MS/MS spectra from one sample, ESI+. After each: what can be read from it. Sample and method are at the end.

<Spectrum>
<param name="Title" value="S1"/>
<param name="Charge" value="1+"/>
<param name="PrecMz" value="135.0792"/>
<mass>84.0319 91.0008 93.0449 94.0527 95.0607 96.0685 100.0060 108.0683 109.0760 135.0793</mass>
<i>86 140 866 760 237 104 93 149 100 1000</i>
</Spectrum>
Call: Mass differences fit HCN to 108.0683. By mass alone: 95.0607 C5H7N2+, 93.0449 C5H5N2+. Eluted at 384 s.

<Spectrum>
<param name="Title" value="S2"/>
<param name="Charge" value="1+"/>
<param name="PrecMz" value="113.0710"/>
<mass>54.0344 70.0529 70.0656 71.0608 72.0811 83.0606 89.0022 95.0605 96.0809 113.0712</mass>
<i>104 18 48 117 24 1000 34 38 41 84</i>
<ann>"C3H4N+ loss of C2H5NO" "" "C4H8N+ loss of HNCO" "C3H7N2+ loss of C2H2O" "" "C4H7N2+ loss of CH2O" "" "" "" "precursor"</ann>
</Spectrum>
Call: Likely formula C5H8N2O ([M+H]+, ion C5H9N2O+). Eluted at 385 s.

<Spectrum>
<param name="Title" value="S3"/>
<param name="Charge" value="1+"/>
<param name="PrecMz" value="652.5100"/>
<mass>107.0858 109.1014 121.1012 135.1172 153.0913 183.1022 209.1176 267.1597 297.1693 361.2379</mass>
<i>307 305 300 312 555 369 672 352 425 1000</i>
<ann>"C8H11+" "C8H13+" "" "C10H15+" "C9H13O2+" "C10H15O3+" "C12H17O3+" "C15H23O4+" "C16H25O5+" ""</ann>
</Spectrum>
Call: Best ion formula, uncertain: C38H70NO7+. Eluted at 387 s.

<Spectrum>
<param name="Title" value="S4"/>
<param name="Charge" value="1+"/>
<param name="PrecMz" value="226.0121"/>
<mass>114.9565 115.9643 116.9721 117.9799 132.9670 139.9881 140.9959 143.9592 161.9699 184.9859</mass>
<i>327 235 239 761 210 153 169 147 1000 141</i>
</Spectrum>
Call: Reads as inorganic or metal-containing ion. Eluted at 387 s.

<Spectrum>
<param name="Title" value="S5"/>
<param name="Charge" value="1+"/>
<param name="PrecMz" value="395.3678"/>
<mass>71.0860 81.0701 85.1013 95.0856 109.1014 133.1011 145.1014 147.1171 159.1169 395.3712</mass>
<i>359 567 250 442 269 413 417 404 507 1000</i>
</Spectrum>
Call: Tentative formulas, best first: C29H47+ (score 0.76, explains 96%). Assuming C29H47+: main product ions: 159.1169 C12H15+, 147.1171 C11H15+, 145.1014 C11H13+, 109.1014 C8H13+, 95.0856 C7H11+, 85.1013 C6H13+, 81.0701 C6H9+, 71.0860 C5H11+. Eluted at 388 s.

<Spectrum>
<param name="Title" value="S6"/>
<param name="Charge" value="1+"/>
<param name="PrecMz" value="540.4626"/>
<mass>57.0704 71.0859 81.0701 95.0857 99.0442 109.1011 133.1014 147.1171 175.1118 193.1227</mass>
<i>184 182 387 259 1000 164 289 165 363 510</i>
<ann>"C4H9+" "C5H11+" "C6H9+" "C7H11+" "C5H7O2+" "C8H13+" "" "C11H15+" "C12H15O+" "C12H17O2+"</ann>
</Spectrum>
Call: Best ion formula, uncertain: C32H62NO5+. Another ion of the same compound would help confirm this. Eluted at 389 s.

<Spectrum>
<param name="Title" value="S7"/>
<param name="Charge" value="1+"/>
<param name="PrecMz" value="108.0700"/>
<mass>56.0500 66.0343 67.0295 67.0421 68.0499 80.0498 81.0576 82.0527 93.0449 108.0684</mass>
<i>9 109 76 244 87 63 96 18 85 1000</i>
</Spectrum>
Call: By mass alone: 93.0449 C5H5N2+, 80.0498 C5H6N+, 68.0499 C4H6N+, 67.0295 C3H3N2+, 66.0343 C4H4N+. Eluted at 391 s.

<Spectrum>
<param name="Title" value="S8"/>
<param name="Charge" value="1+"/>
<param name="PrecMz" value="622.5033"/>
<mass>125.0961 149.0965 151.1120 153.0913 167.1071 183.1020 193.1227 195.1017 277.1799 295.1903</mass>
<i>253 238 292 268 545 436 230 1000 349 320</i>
<ann>"" "C10H13O+" "C10H15O+" "C9H13O2+" "C10H15O2+" "C10H15O3+" "C12H17O2+" "C11H15O3+" "C17H25O3+" "C17H27O4+"</ann>
</Spectrum>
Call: Best ion formula, uncertain: C37H68NO6+. Another ion of the same compound would help confirm this. Eluted at 392 s.

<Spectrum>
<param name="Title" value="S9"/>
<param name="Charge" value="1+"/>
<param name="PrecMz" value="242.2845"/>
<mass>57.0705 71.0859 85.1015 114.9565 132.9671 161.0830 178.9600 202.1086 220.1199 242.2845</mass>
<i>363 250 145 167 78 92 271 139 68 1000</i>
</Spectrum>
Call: Ion formula C16H36N+; adduct and structure open. Eluted at 393 s.

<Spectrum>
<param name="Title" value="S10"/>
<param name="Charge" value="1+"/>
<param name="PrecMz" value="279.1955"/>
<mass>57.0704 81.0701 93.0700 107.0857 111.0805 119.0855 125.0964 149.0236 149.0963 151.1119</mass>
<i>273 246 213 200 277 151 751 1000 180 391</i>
<ann>"C4H9+" "C6H9+" "C7H9+" "C8H11+" "C7H11O+" "C9H11+" "" "" "C10H13O+" "C10H15O+"</ann>
</Spectrum>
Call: Ion formula C17H27O3+; adduct and structure open. Eluted at 394 s.

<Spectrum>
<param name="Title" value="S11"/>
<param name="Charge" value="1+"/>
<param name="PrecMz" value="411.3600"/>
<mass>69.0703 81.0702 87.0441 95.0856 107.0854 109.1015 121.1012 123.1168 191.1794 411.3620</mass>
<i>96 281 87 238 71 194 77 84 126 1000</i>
<ann>"C5H9+" "C6H9+" "" "C7H11+" "C8H11+" "C8H13+" "" "C9H15+" "C14H23+" "precursor"</ann>
</Spectrum>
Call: Best ion formula, uncertain: C29H47O+. A better scan would help confirm this. Eluted at 395 s.

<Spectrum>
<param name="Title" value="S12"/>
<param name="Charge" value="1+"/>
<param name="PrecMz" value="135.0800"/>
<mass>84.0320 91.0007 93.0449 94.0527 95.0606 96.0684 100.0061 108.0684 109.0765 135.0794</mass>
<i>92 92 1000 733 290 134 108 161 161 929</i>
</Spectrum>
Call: Mass differences fit HCN to 108.0684. By mass alone: 95.0606 C5H7N2+, 93.0449 C5H5N2+. Eluted at 396 s.

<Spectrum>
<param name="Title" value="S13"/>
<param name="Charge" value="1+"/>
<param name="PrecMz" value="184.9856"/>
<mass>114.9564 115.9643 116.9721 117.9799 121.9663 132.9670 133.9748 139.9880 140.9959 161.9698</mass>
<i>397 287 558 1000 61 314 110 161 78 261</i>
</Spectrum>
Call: Reads as inorganic or metal-containing ion. Eluted at 397 s.

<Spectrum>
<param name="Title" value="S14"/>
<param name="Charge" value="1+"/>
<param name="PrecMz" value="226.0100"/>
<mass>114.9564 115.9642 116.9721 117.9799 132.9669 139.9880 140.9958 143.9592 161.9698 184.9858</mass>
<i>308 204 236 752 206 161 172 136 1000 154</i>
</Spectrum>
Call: Reads as inorganic or metal-containing ion. Eluted at 398 s.

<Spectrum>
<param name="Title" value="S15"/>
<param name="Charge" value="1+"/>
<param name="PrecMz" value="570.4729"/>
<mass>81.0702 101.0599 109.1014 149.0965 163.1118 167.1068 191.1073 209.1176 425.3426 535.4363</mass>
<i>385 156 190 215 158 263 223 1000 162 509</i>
<ann>"C6H9+" "C5H9O2+" "C8H13+" "C10H13O+" "C11H15O+" "C10H15O2+" "C12H15O2+" "C12H17O3+" "" "C33H59O5+ loss of H2O + NH3"</ann>
</Spectrum>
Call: Likely formula C33H60O6 ([M+NH4]+, ion C33H64NO6+). Another ion of the same compound would help confirm this. Eluted at 398 s.

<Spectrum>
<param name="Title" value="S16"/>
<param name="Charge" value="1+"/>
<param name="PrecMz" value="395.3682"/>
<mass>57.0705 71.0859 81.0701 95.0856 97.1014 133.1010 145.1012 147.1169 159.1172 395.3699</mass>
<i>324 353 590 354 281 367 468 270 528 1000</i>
<ann>"C4H9+" "C5H11+" "C6H9+" "C7H11+" "C7H13+" "" "C11H13+" "C11H15+" "C12H15+" "precursor"</ann>
</Spectrum>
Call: Likely formula C29H50O2 ([M+H-2H2O]+, ion C29H47+). Eluted at 399 s.

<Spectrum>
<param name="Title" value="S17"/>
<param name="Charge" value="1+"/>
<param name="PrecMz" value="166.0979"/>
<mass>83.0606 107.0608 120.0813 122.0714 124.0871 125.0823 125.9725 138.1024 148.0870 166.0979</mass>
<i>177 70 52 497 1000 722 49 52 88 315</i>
<ann>"C4H7N2+ loss of C4H5NO" "C6H7N2+ loss of C2H5NO" "" "C6H8N3+ loss of C2H4O" "C6H10N3+ loss of C2H2O" "" "" "C7H12N3+ loss of CO" "C8H10N3+ loss of H2O" "precursor"</ann>
</Spectrum>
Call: Likely formula C8H11N3O ([M+H]+, ion C8H12N3O+). Eluted at 403 s.
Candidates for C8H11N3O [M+H]+, with the chance of each: 0.05 N-[(2-methylpyrimidin-4-yl)methyl]acetamide, CC(=O)NCc1ccnc(C)n1; 0.05 CC(=O)Cc1cnc(C)nc1N (in silico); 0.03 Cc1ncc(CCC=O)c(N)n1 (in silico); 0.87 not listed

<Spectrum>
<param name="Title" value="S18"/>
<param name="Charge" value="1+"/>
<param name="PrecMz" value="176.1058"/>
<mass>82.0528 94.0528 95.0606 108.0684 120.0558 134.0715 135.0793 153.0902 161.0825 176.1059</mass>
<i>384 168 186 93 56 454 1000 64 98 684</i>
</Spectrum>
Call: No annotation. Eluted at 404 s.

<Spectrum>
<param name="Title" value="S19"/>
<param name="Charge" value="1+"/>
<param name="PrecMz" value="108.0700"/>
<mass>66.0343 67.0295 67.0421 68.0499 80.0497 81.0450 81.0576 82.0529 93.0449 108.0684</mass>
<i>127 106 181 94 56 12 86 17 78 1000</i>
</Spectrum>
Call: By mass alone: 93.0449 C5H5N2+, 81.0450 C4H5N2+, 80.0497 C5H6N+, 68.0499 C4H6N+, 67.0295 C3H3N2+, 66.0343 C4H4N+. Eluted at 413 s.

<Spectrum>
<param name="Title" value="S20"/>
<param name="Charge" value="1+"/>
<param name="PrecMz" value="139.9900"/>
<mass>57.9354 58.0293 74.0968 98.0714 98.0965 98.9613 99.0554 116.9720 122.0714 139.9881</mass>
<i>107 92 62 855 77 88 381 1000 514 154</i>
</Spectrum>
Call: Unassigned. Eluted at 414 s.

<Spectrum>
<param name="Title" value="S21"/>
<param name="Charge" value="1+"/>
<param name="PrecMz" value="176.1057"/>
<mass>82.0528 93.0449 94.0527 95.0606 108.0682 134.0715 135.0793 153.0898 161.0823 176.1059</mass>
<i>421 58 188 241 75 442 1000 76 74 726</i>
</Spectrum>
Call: No annotation. Eluted at 415 s.

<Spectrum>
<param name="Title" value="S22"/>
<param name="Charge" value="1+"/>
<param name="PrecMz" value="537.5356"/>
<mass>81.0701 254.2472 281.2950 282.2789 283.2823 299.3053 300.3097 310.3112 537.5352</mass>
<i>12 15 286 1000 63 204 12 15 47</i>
<ann>"" "" "C18H37N2+" "C18H36NO+" "" "C18H39N2O+" "" "" "precursor"</ann>
</Spectrum>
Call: [M+H]+ of C34H68N2O2; a weak lead is N-[2-(hexadecanoylamino)ethyl]hexadecanamide, CCCCCCCCCCCCCCCC(=O)NCCNC(=O)CCCCCCCCCCCCCCC or something close to it. Likely class: Fatty Acyls. Eluted at 416 s.
Candidates for C34H68N2O2 [M+H]+, with the chance of each: 0.68 N-[2-(hexadecanoylamino)ethyl]hexadecanamide, CCCCCCCCCCCCCCCC(=O)NCCNC(=O)CCCCCCCCCCCCCCC; 0.32 not listed

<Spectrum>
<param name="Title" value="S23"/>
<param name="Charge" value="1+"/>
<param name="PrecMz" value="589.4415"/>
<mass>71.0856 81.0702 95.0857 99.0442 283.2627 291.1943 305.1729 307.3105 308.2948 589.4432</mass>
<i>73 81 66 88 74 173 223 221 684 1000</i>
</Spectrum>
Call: Tentative formulas, best first: C31H61N2O8+ (score 0.25, explains 80%). By mass alone: 95.0857 C7H11+, 81.0702 C6H9+, 71.0856 C5H11+. Eluted at 416 s.

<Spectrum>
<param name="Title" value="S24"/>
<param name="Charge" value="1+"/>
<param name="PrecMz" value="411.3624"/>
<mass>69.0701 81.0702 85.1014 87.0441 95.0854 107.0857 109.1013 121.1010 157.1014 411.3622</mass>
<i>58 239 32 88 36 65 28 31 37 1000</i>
<ann>"C5H9+" "C6H9+" "C6H13+" "" "C7H11+" "C8H11+" "C8H13+" "" "C12H13+" "precursor"</ann>
</Spectrum>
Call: Likely formula C29H46O ([M+H]+, ion C29H47O+). Eluted at 417 s.
Candidates, with the chance of each: 0.32 Stigmasta-3,5-dien-7-one, CCC(CCC(C)C1CCC2C3C(=O)C=C4C=CCCC4(C)C3CCC12C)C(C)C as [M+H]+; 0.06 CCC(CCC(C)C1CCC2C3C(=O)C=C4CC(O)CCC4(C)C3CCC12C)C(C)C as [M+H-H2O]+; 0.04 Stigmasta-4,6-dien-3-one, CCC(CCC(C)C1CCC2C3C=CC4=CC(=O)CCC4(C)C3CCC12C)C(C)C as [M+H]+; 0.58 not listed

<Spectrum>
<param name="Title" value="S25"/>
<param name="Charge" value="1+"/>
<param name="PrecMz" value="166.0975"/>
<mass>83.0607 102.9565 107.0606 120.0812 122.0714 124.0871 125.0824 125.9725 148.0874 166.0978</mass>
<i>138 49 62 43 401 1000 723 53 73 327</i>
<ann>"C4H7N2+ loss of C4H5NO" "" "C6H7N2+ loss of C2H5NO" "" "C6H8N3+ loss of C2H4O" "C6H10N3+ loss of C2H2O" "" "" "C8H10N3+ loss of H2O" "precursor"</ann>
</Spectrum>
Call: Likely formula C8H11N3O ([M+H]+, ion C8H12N3O+). Eluted at 417 s.
Candidates for C8H11N3O [M+H]+, with the chance of each: 0.05 N-[(2-methylpyrimidin-4-yl)methyl]acetamide, CC(=O)NCc1ccnc(C)n1; 0.05 CC(=O)Cc1cnc(C)nc1N (in silico); 0.03 Cc1ncc(CCC=O)c(N)n1 (in silico); 0.87 not listed

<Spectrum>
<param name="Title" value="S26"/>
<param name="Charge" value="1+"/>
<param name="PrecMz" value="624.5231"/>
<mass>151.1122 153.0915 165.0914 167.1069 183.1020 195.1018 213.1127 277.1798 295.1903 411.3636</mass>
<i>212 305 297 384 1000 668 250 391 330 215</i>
<ann>"C10H15O+" "C9H13O2+" "C10H13O2+" "C10H15O2+" "C10H15O3+" "C11H15O3+" "C11H17O4+" "C17H25O3+" "C17H27O4+" ""</ann>
</Spectrum>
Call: Best ion formula, uncertain: C37H70NO6+. Eluted at 418 s.

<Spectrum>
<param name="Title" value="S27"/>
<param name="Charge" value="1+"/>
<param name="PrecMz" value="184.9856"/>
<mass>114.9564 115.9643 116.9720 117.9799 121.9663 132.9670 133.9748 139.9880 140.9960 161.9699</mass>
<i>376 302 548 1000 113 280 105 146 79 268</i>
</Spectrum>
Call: Reads as inorganic or metal-containing ion. Eluted at 419 s.

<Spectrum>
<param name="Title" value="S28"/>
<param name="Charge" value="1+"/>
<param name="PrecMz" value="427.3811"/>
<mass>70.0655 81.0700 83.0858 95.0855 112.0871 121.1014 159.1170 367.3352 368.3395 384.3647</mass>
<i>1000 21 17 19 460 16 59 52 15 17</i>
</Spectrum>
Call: By mass alone: 159.1170 C12H15+, 70.0655 C4H8N+. Commonly read as 70.0655 (proline immonium), though other structures fit. Eluted at 419 s.

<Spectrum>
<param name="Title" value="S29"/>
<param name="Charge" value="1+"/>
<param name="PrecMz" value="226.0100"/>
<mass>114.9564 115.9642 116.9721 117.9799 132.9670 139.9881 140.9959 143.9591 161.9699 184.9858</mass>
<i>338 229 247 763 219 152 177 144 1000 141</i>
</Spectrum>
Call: Reads as inorganic or metal-containing ion. Eluted at 420 s.

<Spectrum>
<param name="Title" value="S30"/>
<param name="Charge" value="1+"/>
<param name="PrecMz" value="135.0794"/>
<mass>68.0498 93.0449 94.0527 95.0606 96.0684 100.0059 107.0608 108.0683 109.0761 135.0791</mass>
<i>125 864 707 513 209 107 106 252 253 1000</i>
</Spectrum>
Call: Mass differences fit HCN to 108.0683. By mass alone: 95.0606 C5H7N2+, 93.0449 C5H5N2+, 68.0498 C4H6N+. Eluted at 421 s.

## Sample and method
Organism or sample type: Homo sapiens
Mass spectrometer: Q Exactive
Run details: method: C18 positive ESI, Q Exactive; extract: ethanol-water (9:1); material: nasal cavity; clinical group: healthy
Data set: Amerindians UrbanizationGradient
